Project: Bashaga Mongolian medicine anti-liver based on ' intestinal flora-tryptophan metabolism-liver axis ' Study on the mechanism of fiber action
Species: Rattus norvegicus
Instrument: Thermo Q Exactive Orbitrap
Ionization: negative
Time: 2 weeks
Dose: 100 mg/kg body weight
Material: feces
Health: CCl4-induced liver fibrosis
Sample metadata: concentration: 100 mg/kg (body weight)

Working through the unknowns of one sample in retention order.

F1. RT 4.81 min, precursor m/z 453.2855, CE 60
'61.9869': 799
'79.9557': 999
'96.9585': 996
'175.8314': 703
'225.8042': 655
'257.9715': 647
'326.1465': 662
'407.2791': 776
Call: Ion formula probably C25H41O7-. Some main peaks are unassigned, so the spectrum may be mixed.

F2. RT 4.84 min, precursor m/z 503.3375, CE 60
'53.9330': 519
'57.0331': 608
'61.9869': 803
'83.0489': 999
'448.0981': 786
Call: Ion formula probably C30H47O6-. Some main peaks are unassigned, so the spectrum may be mixed.

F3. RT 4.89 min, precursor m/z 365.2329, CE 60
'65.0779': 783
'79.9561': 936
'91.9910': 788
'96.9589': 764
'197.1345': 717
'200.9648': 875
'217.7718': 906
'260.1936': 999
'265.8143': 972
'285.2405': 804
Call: Ion formula probably C21H33O5-. Some main peaks are unassigned, so the spectrum may be mixed.

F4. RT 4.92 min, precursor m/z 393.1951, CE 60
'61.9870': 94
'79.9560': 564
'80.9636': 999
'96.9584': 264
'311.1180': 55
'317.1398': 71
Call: Ion formula probably C18H33O7S-. Another ion of the same compound would help confirm this. Some main peaks are unassigned, so the spectrum may be mixed.

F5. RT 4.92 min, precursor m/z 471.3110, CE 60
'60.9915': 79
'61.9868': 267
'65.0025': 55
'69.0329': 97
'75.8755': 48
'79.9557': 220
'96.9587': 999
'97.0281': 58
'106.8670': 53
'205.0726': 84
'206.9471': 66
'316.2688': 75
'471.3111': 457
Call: Ion formula probably C29H43O5-. Another ion of the same compound would help confirm this. Some main peaks are unassigned, so the spectrum may be mixed.

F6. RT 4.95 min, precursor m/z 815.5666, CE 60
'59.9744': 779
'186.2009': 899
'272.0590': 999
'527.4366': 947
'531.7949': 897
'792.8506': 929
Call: Ion formula C48H79O10-; adduct and structure open. Another ion of the same compound would help confirm this. Some main peaks are unassigned, so the spectrum may be mixed.

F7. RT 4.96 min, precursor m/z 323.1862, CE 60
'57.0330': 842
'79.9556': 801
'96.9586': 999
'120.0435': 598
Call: Ion formula probably C18H27O5-. Some main peaks are unassigned, so the spectrum may be mixed.

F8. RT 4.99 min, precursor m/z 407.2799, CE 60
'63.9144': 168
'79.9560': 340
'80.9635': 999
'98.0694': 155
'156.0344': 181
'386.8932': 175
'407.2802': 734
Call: Ion formula probably C24H39O5-. This scan alone may not settle the call. Some main peaks are unassigned, so the spectrum may be mixed.

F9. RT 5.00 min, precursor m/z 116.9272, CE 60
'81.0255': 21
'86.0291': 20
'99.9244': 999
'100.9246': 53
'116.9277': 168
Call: Reads as inorganic or metal-containing ion. Confidence 0.80.

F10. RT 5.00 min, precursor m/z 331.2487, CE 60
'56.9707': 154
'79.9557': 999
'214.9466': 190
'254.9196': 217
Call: Ion formula C18H35O5-; adduct and structure open. Some main peaks are unassigned, so the spectrum may be mixed.

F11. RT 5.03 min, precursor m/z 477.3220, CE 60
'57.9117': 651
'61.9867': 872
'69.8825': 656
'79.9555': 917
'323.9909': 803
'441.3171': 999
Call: Ion formula probably C28H45O6-. Some main peaks are unassigned, so the spectrum may be mixed.

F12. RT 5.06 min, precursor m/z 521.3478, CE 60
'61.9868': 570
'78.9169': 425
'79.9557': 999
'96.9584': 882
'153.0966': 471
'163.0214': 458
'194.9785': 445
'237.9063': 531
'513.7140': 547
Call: Ion formula probably C30H49O7-. Another ion of the same compound would help confirm this. Some main peaks are unassigned, so the spectrum may be mixed.

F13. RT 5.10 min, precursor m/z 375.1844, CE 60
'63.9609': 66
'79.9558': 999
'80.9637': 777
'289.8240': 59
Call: Ion formula probably C18H31O6S-. This scan alone may not settle the call. Some main peaks are unassigned, so the spectrum may be mixed.

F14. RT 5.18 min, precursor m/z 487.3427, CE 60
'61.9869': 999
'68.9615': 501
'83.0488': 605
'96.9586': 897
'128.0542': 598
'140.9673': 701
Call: Ion formula probably C30H47O5-. This scan alone may not settle the call. Some main peaks are unassigned, so the spectrum may be mixed.

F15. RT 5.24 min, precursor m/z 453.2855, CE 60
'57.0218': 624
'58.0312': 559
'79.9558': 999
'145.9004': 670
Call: Ion formula probably C25H41O7-. Some main peaks are unassigned, so the spectrum may be mixed.

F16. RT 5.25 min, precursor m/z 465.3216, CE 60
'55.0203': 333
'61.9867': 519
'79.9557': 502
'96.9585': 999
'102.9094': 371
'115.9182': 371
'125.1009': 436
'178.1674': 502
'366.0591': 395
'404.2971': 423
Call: Ion formula probably C27H45O6-. This scan alone may not settle the call. Some main peaks are unassigned, so the spectrum may be mixed.

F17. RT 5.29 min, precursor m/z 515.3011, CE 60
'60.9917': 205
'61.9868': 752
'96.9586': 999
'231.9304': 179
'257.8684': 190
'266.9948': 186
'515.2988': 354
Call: Ion formula probably C30H43O7-. This scan alone may not settle the call. Some main peaks are unassigned, so the spectrum may be mixed.

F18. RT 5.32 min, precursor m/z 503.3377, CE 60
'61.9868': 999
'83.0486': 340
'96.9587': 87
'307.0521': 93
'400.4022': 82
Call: Ion formula probably C30H47O6-. This scan alone may not settle the call. Some main peaks are unassigned, so the spectrum may be mixed.

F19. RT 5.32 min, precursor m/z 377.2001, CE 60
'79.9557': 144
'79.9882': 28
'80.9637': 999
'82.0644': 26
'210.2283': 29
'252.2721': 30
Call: Ion formula probably C18H33O6S-. Some main peaks are unassigned, so the spectrum may be mixed.

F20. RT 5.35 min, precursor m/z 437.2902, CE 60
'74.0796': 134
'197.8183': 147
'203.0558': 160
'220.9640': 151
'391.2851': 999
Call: Ion formula C25H41O6-; adduct and structure open.

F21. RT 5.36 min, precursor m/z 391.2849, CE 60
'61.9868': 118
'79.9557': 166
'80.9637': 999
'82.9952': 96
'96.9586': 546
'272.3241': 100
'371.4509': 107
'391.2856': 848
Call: Ion formula C24H39O4-; adduct and structure open. This scan alone may not settle the call. Some main peaks are unassigned, so the spectrum may be mixed.

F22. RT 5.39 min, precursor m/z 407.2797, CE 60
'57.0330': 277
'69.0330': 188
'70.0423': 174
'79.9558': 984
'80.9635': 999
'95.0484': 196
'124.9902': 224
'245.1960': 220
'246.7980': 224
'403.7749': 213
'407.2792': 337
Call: Ion formula probably C24H39O5-. This scan alone may not settle the call. Some main peaks are unassigned, so the spectrum may be mixed.

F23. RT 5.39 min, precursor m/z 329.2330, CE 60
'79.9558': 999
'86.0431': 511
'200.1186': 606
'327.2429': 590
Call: Ion formula probably C18H33O5-. Some main peaks are unassigned, so the spectrum may be mixed.

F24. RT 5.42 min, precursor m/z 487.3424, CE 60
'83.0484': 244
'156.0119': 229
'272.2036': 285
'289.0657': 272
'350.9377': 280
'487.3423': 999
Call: Ion formula probably C30H47O5-. Some main peaks are unassigned, so the spectrum may be mixed.

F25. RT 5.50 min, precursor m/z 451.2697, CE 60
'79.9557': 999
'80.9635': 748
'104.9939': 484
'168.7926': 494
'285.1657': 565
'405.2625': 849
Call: Ion formula probably C25H39O7-. Some main peaks are unassigned, so the spectrum may be mixed.

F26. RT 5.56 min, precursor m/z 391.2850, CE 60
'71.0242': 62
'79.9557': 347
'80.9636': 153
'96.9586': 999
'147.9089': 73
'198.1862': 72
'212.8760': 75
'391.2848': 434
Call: Ion formula C24H39O4-; adduct and structure open. This scan alone may not settle the call. Some main peaks are unassigned, so the spectrum may be mixed.

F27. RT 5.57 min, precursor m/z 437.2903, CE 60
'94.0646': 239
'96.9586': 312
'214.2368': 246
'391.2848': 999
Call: Ion formula C25H41O6-; adduct and structure open.

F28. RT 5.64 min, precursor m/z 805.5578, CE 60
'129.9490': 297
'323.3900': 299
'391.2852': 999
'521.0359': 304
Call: Ion formula probably C48H78NaO8-. Another ion of the same compound would help confirm this. Confidence 0.70.
Assigned peaks: 391.2852 = C22H40NaO4-

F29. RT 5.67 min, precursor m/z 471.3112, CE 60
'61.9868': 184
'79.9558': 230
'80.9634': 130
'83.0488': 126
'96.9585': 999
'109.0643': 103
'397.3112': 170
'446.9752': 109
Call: Ion formula probably C29H43O5-. This scan alone may not settle the call. Some main peaks are unassigned, so the spectrum may be mixed.
